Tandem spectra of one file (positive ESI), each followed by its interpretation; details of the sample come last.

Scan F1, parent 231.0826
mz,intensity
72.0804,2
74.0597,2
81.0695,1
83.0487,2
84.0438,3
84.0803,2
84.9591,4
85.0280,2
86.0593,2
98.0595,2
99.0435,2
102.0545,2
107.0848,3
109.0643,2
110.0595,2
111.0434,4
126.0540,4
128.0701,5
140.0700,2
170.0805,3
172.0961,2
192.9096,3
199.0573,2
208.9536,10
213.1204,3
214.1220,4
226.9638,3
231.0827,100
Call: Neutral losses: CH4O to 199.0573. By mass alone: 126.0540 C6H8NO2+, 107.0848 C8H11+, 86.0593 C4H8NO+, 81.0695 C6H9+. No confident formula. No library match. Elutes at 75 s.

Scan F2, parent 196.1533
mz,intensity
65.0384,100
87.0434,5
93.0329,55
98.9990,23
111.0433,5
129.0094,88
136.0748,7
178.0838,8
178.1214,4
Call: No confident formula. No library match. Elutes at 68 s.

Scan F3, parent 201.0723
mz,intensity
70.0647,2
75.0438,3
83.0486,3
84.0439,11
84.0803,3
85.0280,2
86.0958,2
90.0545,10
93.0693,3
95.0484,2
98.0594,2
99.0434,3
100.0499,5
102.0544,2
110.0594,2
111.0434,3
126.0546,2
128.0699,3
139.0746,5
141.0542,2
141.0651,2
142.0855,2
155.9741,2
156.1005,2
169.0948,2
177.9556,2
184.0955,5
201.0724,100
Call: By mass alone: 141.0651 C6H9N2O2+, 128.0699 C6H10NO2+, 126.0546 C6H8NO2+, 110.0594 C6H8NO+, 100.0499 C3H6N3O+, 98.0594 C5H8NO+, 84.0439 C4H6NO+, 75.0438 C3H7O2+, 70.0647 C4H8N+. Commonly read as 84.0439 (glutamate or glutamine fragment), 70.0647 (proline immonium), though other structures fit. No confident formula. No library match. Elutes at 78 s.

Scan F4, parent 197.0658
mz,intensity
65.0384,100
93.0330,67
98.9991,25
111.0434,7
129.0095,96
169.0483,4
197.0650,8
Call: No confident formula. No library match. Elutes at 69 s.

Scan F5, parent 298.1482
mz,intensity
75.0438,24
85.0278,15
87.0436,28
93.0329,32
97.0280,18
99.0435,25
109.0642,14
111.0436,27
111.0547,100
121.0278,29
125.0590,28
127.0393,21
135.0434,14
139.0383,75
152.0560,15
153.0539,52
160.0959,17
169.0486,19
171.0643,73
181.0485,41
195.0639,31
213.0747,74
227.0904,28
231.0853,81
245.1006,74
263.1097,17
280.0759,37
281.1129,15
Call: By mass alone: 160.0959 C7H14NO3+, 153.0539 C8H9O3+, 139.0383 C7H7O3+, 125.0590 C7H9O2+, 111.0547 C5H7N2O+, 111.0436 C6H7O2+, 109.0642 C7H9O+, 99.0435 C5H7O2+, 97.0280 C5H5O2+, 93.0329 C6H5O+, 87.0436 C4H7O2+, 85.0278 C4H5O2+, 75.0438 C3H7O2+. No confident formula. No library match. Elutes at 76 s.

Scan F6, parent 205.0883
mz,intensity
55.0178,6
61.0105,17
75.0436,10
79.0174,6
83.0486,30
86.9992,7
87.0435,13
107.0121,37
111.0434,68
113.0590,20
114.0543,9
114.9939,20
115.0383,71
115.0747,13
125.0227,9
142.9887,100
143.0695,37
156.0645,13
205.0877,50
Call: By mass alone: 143.0695 C7H11O3+, 115.0747 C6H11O2+, 115.0383 C5H7O3+, 113.0590 C6H9O2+, 87.0435 C4H7O2+, 83.0486 C5H7O+, 75.0436 C3H7O2+, 55.0178 C3H3O+. No confident formula. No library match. Elutes at 71 s.

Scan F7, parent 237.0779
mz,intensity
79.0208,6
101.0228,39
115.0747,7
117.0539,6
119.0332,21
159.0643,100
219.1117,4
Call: Candidate ion formulas, none certain: C9H17O5S+ 0.86. Top candidate: [M+H]+ of C9H16O5S. If C9H17O5S+: main product ions: 159.0643 C7H11O4+, 119.0332 C4H7O4+, 117.0539 C5H9O3+, 115.0747 C6H11O2+, 101.0228 C4H5O3+, 79.0208 C2H7OS+. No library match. Elutes at 70 s.

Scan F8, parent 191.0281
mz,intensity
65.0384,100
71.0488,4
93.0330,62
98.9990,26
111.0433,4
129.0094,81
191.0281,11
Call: By mass alone: 65.0384 C5H5+. Candidate ion formulas, none certain: C7H12O2PS+ 0.14; C8H12ClOS+ 0.11. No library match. Elutes at 69 s.

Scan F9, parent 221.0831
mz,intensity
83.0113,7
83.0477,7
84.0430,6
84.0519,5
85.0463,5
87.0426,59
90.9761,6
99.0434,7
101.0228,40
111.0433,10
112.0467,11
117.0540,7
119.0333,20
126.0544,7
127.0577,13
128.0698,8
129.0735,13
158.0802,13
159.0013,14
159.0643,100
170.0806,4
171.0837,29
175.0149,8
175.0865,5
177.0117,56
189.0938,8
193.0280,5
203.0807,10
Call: By mass alone: 159.0643 C7H11O4+, 158.0802 C7H12NO3+, 119.0333 C4H7O4+, 117.0540 C5H9O3+, 101.0228 C4H5O3+, 99.0434 C5H7O2+. No confident formula. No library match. Elutes at 72 s.

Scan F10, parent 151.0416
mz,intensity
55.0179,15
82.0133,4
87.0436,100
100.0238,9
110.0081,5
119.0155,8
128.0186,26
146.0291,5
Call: Likely formula C5H10O3S ([M+H]+, ion C5H11O3S+). Elutes at 76 s.
Peak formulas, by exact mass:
119.0155 = C4H7O2S+
87.0436 = C4H7O2+
55.0179 = C3H3O+

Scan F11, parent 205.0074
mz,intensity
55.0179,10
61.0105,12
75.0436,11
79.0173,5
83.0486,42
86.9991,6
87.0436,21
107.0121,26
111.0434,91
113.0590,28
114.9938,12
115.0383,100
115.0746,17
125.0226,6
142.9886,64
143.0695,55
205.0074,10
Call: By mass alone: 79.0173 C5H3O+. No confident formula. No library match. Elutes at 70 s.

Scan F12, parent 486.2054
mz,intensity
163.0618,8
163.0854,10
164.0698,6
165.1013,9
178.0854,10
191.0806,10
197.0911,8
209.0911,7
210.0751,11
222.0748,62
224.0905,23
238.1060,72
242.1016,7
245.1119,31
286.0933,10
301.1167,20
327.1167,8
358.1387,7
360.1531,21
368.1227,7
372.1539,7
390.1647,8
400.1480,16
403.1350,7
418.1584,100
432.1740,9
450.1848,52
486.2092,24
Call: Neutral losses: 2 H2O to 450.1848. By mass alone: 165.1013 C9H13N2O+. Candidate ion formulas, none certain: C21H32N3O10+ 0.39. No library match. Elutes at 79 s.

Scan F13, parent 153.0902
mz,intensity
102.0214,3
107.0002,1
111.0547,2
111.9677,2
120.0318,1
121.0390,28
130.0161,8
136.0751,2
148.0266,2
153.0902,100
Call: Likely formula C9H12O2 ([M+H]+, ion C9H13O2+). Elutes at 81 s.

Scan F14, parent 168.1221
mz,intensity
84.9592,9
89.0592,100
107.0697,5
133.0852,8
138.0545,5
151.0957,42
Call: [M+NH4]+ of C6H14O4, probably Triethylene glycol, OCCOCCOCCO. Likely class: Organooxygen compounds. Elutes at 68 s.
Peak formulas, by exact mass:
151.0957 = C6H15O4+
133.0852 = C6H13O3+
107.0697 = C4H11O3+
89.0592 = C4H9O2+
Chance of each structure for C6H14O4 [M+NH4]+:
Triethylene glycol, OCCOCCOCCO: 79%
other: 21%

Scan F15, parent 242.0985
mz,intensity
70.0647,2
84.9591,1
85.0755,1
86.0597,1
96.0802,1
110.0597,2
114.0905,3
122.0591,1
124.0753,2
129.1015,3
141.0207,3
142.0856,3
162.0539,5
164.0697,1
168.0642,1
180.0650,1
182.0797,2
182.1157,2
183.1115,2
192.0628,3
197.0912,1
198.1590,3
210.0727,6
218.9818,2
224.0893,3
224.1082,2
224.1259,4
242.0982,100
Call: Best ion formula, uncertain: C9H17NNaO5+. Elutes at 68 s.

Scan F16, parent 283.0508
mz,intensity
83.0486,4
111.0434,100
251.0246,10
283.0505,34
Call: Neutral losses: CH4O to 251.0246. Candidate ion formulas, none certain: C17H12ClO2+ 0.25. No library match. Elutes at 78 s.

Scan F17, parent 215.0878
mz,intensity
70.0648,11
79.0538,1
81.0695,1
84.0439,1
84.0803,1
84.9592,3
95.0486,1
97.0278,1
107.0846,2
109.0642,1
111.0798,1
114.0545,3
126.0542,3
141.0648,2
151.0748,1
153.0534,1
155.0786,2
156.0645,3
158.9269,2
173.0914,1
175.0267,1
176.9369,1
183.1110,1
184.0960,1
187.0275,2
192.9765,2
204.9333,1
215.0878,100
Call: By mass alone: 173.0914 C7H13N2O3+, 156.0645 C7H10NO3+, 141.0648 C6H9N2O2+, 84.0439 C4H6NO+, 79.0538 C6H7+. No confident formula. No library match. Elutes at 72 s.

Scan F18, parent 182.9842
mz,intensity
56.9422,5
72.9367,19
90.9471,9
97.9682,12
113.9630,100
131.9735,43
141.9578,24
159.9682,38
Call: Reads as inorganic or metal-containing ion. Elutes at 71 s.

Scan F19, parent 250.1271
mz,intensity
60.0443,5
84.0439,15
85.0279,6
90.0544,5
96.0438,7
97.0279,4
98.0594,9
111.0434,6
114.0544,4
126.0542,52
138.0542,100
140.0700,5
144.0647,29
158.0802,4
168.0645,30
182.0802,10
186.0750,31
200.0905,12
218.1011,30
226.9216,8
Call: [M+H]+ of C10H19NO6; a weak lead is COC1OC(CO)C(OC)C(O)C1NC(C)=O or something close to it. Likely class: Organooxygen compounds. Elutes at 67 s.
Peak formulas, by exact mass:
218.1011 = C9H16NO5+
200.0905 = C9H14NO4+
186.0750 = C8H12NO4+
182.0802 = C9H12NO3+
168.0645 = C8H10NO3+
158.0802 = C7H12NO3+
144.0647 = C6H10NO3+
140.0700 = C7H10NO2+
138.0542 = C7H8NO2+
126.0542 = C6H8NO2+
114.0544 = C5H8NO2+
111.0434 = C6H7O2+
98.0594 = C5H8NO+
97.0279 = C5H5O2+
96.0438 = C5H6NO+
90.0544 = C3H8NO2+
85.0279 = C4H5O2+
84.0439 = C4H6NO+
60.0443 = C2H6NO+

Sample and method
Listed for the study as a whole: environmental samples, Synechococcus
MS platform: Q Exactive Plus
Preparation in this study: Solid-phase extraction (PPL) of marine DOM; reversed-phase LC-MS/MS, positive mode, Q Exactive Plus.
Sample metadata: material: marine dissolved organic matter mixed with algal extract; method: positive mode MS2, Q Exactive Plus
Data set: DOM Inter-Laboratory-LCMS-2021-Lab030
Repository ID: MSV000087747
